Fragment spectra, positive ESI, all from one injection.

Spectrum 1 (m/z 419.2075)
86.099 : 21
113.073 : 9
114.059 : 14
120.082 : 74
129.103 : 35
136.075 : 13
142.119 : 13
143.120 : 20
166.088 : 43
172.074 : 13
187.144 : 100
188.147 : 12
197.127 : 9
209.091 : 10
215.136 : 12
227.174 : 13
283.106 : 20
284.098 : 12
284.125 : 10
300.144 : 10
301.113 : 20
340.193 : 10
Small ions: 129.103 C6H13N2O+, 120.082 C8H10N+. No formula scored well. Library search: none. Eluted at 200 s.

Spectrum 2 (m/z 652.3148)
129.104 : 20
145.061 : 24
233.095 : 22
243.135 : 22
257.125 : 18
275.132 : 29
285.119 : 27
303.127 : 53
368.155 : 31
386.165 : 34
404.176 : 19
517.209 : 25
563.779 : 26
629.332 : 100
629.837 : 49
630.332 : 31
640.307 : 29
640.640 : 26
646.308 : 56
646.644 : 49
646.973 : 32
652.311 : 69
Small ions: 145.061 C5H9N2O3+. No formula scored well. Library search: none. Eluted at 219 s.

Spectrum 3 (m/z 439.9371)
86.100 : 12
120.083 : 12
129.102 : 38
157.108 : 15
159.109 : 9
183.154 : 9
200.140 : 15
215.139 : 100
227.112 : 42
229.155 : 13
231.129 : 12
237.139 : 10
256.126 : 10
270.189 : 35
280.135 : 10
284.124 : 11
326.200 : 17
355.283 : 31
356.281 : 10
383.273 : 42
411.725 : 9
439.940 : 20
Small ions: 157.108 C6H13N4O+, 129.102 C6H13N2O+. No formula scored well. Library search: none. Eluted at 210 s.

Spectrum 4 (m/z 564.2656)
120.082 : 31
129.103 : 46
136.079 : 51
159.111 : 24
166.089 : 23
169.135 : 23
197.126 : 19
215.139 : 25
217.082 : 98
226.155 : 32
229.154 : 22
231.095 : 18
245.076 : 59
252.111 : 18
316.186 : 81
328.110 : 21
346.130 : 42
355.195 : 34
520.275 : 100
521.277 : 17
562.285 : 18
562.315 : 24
Small ions: 129.103 C6H13N2O+. No formula scored well. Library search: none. Eluted at 212 s.

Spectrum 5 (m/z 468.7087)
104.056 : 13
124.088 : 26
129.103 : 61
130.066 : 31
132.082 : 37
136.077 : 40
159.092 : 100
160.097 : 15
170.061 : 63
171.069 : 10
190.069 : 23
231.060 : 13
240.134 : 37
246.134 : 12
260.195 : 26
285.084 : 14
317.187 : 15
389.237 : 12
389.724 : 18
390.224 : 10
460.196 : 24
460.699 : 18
Small ions: 159.092 C10H11N2+, 130.066 C9H8N+, 129.103 C6H13N2O+. No formula scored well. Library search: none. Eluted at 210 s.

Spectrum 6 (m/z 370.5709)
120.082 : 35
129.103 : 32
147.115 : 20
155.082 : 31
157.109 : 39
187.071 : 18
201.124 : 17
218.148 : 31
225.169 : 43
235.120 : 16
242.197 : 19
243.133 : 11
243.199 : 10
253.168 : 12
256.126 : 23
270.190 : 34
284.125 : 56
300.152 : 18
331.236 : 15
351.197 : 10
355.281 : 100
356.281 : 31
Small ions: 155.082 C7H11N2O2+, 129.103 C6H13N2O+, 120.082 C8H10N+. No formula scored well. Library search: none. Eluted at 215 s.

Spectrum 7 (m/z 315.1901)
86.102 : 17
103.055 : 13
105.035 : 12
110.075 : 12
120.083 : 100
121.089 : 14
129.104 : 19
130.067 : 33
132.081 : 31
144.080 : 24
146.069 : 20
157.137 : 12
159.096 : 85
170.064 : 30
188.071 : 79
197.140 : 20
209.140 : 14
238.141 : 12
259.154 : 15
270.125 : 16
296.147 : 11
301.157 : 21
Small ions: 132.081 C9H10N+, 103.055 C8H7+. No formula scored well. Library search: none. Eluted at 212 s.

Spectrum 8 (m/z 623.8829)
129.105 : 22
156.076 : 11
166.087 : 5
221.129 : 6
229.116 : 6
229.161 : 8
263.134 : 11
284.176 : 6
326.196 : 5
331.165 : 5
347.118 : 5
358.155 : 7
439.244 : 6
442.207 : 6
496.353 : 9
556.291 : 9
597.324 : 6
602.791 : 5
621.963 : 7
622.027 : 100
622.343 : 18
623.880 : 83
Small ions: 166.087 C9H12NO2+, 156.076 C6H10N3O2+. No formula scored well. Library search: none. Eluted at 206 s.

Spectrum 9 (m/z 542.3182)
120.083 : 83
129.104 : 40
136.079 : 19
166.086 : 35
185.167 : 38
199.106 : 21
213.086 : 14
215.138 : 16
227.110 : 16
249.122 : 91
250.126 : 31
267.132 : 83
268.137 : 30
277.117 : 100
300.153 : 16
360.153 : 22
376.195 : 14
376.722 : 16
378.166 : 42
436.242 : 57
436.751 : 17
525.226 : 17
Ion formula probably C25H44N5O8+. A better scan would help confirm this. Confidence 0.66. Eluted at 213 s.
Annotated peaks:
- 436.242 C17H34N5O8+
- 378.166 C20H26O7+•
- 376.195 C15H28N4O7+•
- 360.153 C13H22N5O7+
- 166.086 C9H12NO2+

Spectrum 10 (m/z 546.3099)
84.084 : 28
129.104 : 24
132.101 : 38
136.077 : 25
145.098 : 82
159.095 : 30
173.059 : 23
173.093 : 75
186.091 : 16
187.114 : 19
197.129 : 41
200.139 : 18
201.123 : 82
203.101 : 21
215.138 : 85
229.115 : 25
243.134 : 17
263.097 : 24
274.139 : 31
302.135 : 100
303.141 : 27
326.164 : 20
Small ions: 173.093 C7H13N2O3+. No formula scored well. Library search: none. Eluted at 207 s.

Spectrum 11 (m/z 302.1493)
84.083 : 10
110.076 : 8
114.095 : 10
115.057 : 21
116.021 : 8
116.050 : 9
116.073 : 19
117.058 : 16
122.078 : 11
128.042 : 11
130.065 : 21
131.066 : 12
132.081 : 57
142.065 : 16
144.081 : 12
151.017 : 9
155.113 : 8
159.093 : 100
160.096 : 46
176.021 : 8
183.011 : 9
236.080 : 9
Ion formula probably C16H20N3O3+. Some main peaks are unassigned, so the spectrum may be mixed. Eluted at 198 s.

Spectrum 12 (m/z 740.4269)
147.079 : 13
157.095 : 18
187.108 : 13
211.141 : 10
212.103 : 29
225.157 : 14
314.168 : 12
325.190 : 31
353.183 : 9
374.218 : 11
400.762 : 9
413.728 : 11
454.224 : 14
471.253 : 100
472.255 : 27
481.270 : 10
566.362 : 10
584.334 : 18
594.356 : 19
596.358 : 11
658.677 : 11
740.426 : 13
C33H58N9O10+; most likely C33H57N9O10 as [M+H]+. No structure assigned. A better scan would help confirm this. Confidence 0.80. Eluted at 218 s.
Annotated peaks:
- 740.426 C33H58N9O10+ precursor
- 594.356 C23H48N9O9+
- 566.362 C22H48N9O8+
- 481.270 C25H39NO8+•
- 325.190 C16H21N8+
- 212.103 C9H14N3O3+
- 187.108 C8H15N2O3+
- 147.079 C8H9N3+•

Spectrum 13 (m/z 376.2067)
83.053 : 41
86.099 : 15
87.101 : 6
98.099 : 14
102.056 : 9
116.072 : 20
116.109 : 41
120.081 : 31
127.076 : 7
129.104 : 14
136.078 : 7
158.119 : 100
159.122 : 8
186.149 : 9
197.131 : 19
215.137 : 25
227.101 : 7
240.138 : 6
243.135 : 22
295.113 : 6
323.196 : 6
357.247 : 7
Small ions: 127.076 C7H11O2+, 120.081 C8H10N+. No formula scored well. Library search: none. Eluted at 206 s.

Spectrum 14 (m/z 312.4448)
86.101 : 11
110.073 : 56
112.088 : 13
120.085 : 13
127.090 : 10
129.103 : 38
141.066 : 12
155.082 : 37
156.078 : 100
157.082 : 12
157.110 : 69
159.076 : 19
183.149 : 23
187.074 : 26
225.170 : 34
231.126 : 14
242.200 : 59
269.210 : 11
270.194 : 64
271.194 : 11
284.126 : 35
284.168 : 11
No formula scored well. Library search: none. Eluted at 206 s.

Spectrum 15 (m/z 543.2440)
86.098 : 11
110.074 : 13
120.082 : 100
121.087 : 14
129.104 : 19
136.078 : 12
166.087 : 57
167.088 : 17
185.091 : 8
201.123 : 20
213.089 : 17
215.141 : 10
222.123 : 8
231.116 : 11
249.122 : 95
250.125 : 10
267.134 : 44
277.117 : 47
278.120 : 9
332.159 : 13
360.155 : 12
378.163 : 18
C27H35N4O8+; most likely C27H34N4O8 as [M+H]+. No structure assigned. Confidence 0.94. Eluted at 216 s.
Chance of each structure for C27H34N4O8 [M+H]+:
- CC(O)C(NC(=O)C(CCC(=O)O)NC(=O)C(N)Cc1ccccc1)C(=O)NC(Cc1ccccc1)C(=O)O (in silico) (0.16)
- not listed (0.84)
Annotated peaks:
- 378.163 C25H20N3O+
- 360.155 C18H22N3O5+
- 332.159 C17H22N3O4+
- 267.134 C13H19N2O4+
- 215.141 C13H17N3+•
- 213.089 C12H11N3O+•
- 166.087 C9H12NO2+

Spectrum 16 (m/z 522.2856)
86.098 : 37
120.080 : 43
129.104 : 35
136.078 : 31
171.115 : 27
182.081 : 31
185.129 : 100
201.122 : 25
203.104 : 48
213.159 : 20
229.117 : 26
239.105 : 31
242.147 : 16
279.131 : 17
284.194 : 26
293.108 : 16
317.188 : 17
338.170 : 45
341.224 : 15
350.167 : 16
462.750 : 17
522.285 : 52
Small ions: 120.080 C8H10N+. No formula scored well. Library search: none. Eluted at 198 s.

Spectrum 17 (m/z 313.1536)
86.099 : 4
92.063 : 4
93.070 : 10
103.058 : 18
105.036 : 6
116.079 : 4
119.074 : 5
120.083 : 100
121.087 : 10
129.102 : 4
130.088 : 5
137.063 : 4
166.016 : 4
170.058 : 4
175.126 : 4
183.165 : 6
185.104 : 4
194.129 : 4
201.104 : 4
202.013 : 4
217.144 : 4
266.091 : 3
Ion formula C18H21N2O3+; adduct and structure open. Some main peaks are unassigned, so the spectrum may be mixed. Eluted at 214 s.

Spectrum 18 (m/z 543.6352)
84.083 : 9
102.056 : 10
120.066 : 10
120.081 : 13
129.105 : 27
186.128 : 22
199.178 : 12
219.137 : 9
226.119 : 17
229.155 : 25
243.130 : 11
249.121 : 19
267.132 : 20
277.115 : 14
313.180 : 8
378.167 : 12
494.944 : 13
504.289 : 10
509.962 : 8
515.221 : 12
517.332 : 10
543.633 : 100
Small ions: 120.081 C8H10N+, 120.066 C4H10NO3+. No formula scored well. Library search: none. Eluted at 217 s.

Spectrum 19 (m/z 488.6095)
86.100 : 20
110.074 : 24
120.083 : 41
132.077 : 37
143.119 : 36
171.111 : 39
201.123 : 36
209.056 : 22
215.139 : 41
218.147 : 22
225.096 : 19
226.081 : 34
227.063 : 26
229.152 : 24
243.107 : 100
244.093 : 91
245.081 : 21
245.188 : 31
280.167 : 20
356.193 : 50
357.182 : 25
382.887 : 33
No formula scored well. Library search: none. Eluted at 201 s.

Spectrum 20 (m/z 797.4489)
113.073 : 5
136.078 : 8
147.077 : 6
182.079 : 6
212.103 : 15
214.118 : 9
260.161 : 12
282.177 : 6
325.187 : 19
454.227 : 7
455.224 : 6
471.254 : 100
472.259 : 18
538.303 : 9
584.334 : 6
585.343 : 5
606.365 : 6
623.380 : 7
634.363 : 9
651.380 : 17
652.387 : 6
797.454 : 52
Ion formula probably C35H61N10O11+. Confidence 0.75. Eluted at 216 s.
Annotated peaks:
- 797.454 C35H61N10O11+ precursor
- 652.387 C27H54N7O11+
- 651.380 C25H51N10O10+
- 538.303 C28H44NO9+
- 282.177 C9H24N5O5+
- 212.103 C9H14N3O3+
- 147.077 C5H11N2O3+

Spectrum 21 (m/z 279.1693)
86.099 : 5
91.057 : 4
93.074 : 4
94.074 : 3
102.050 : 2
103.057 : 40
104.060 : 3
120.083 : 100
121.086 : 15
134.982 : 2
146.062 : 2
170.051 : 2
Ion formula C15H23N2O3+; adduct and structure open. A better scan would help confirm this. Some main peaks are unassigned, so the spectrum may be mixed. Eluted at 203 s.

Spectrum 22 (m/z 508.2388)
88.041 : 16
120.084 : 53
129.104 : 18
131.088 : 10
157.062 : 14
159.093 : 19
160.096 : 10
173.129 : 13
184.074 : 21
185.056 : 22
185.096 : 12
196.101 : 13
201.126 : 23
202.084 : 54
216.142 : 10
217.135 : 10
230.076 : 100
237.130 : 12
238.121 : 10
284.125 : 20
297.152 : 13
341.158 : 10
C23H34N5O8+; most likely C23H33N5O8 as [M+H]+. No structure assigned. A better scan would help confirm this. Confidence 0.85. Eluted at 213 s.
Annotated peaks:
- 284.125 C12H18N3O5+
- 230.076 C8H12N3O5+
- 217.135 C13H17N2O+
- 201.126 C12H15N3+•
- 185.096 C13H13O+
- 185.056 C7H9N2O4+
- 173.129 C8H17N2O2+
- 160.096 C7H14NO3+

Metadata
Sample origin: Homo sapiens
Mass spectrometer: maXis
Preparation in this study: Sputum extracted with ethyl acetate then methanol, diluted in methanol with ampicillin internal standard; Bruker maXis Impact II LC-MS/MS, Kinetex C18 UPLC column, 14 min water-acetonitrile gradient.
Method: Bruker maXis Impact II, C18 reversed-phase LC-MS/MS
Material: sputum
Extract: ethyl acetate and methanol
Clinical group: cystic fibrosis
Title: Longitudinal CF Sputum Samples
